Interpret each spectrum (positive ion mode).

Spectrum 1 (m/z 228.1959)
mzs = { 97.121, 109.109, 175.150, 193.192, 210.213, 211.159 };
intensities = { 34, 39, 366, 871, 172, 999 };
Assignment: Composition C13H26NO2+; not identified further. A better scan would help confirm this. Some main peaks are unassigned, so the spectrum may be mixed. It comes off at 579 s.

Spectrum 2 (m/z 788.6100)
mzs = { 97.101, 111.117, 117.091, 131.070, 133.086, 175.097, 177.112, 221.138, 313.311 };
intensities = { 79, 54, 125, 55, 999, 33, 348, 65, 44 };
ann = ["C7H13+", "C8H15+", "C6H13O2+", "C6H11O3+", "C6H13O3+", "", "C8H17O4+", "C10H21O5+", "C20H41O2+"]
Assignment: [M+NH4]+ of C40H82O13; a weak lead is CCCCCCCCCCCCCCCCOCCOCCOCCOCCOCCOCCOCCOCCOCCOCCOCCOCCO or something close to it. Class: Organooxygen compounds. Estimated probability 0.58. It comes off at 575 s.
Candidates for C40H82O13 [M+NH4]+, with the chance of each: CCCCCCCCCCCCCCCCOCCOCCOCCOCCOCCOCCOCCOCCOCCOCCOCCOCCO: 58%; CCCCCCCCC(CCCCCC)COCCOCCOCCOCCOCCOCCOCCOCCOCCOCCOCCOCCO: 4%; not listed: 38%

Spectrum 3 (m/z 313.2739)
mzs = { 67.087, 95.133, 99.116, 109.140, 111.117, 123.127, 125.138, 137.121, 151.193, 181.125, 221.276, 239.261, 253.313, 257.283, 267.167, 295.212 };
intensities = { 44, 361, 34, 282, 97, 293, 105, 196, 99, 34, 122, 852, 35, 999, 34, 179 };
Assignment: Ion formula probably C19H37O3+. It comes off at 572 s.

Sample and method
Acquired on: LTQ Velos ETD
Preparation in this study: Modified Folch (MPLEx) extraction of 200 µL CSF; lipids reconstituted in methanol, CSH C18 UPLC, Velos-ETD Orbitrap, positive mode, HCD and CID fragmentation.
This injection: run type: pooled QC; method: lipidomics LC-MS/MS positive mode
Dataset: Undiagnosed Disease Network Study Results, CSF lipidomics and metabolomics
